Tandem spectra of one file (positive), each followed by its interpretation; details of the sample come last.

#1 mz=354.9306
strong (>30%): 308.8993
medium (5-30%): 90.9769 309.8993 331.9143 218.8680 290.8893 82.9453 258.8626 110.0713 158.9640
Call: Likely inorganic or metal-containing ion. It comes off at 8.3 min.

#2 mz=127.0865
strong (>30%): 127.0864 [C6H11N2O+ (precursor)] 59.0610 [C2H7N2+] 85.0764 [C4H9N2+] 86.0968 70.0657 [C4H8N+]
medium (5-30%): 69.0340 [C4H5O+] 111.0917 109.0761 [C6H9N2+] 68.0500 [C4H6N+] 60.0450 [C2H6NO+]
Call: Likely formula C6H10N2O ([M+H]+, ion C6H11N2O+). It comes off at 8.3 min.

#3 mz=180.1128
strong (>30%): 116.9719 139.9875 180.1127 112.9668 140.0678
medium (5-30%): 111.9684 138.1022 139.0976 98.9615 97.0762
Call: Ion formula probably C9H14N3O+. The call may need more than this one scan. Much of the strong signal is not assigned to this ion. It comes off at 8.3 min.

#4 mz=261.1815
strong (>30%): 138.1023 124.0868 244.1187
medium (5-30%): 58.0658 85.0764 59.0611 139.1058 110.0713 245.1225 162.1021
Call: By mass alone: 162.1021 C9H12N3+, 138.1023 C7H12N3+, 124.0868 C6H10N3+, 110.0713 C5H8N3+. It comes off at 8.3 min.

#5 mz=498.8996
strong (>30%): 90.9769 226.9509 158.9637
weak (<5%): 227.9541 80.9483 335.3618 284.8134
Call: Likely salt cluster ion: C7H3O10F6Na6+. It comes off at 8.3 min.

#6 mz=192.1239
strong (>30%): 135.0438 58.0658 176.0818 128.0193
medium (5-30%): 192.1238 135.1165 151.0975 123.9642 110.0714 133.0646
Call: Composition C9H14N5+; not identified further. A better scan would help confirm this. It comes off at 8.3 min.

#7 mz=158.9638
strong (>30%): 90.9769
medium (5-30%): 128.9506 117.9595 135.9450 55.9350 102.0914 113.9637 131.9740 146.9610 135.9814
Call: Likely inorganic or metal-containing ion. It comes off at 8.3 min.

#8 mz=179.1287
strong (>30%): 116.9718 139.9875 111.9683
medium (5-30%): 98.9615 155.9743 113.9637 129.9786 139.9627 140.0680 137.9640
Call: Composition C9H15N4+; not identified further. A better scan would help confirm this. Much of the strong signal is not assigned to this ion. It comes off at 8.3 min.

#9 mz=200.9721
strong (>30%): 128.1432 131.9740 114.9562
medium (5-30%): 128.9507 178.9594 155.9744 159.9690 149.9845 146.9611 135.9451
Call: Likely inorganic or metal-containing ion. It comes off at 8.3 min.

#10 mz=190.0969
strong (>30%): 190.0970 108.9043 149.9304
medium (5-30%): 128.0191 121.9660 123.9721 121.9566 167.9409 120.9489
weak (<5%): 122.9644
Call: Likely inorganic or metal-containing ion. A better scan would help confirm this. It comes off at 8.3 min.

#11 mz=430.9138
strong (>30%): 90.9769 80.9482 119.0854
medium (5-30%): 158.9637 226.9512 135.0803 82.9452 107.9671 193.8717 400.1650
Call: Likely inorganic or metal-containing ion. It comes off at 8.3 min.

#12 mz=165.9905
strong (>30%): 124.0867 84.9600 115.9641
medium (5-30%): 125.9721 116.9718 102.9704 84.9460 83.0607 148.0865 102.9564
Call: Likely inorganic or metal-containing ion. A better scan would help confirm this. It comes off at 8.3 min.

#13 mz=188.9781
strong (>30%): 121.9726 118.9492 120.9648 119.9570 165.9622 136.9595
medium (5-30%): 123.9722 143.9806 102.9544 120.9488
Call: Likely inorganic or metal-containing ion. It comes off at 8.3 min.

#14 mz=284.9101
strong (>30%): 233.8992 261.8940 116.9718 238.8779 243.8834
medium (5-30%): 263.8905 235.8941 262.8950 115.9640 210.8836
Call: Likely inorganic or metal-containing ion. It comes off at 8.3 min.

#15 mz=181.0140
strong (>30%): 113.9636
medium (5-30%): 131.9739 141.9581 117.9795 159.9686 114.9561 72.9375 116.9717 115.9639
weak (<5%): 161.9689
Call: Likely inorganic or metal-containing ion. It comes off at 8.3 min.

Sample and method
Organism: Homo sapiens
Mass spectrometer: Q Exactive
Study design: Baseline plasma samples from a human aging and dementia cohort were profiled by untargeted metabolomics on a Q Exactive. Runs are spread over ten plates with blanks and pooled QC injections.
Material: blood plasma
Project: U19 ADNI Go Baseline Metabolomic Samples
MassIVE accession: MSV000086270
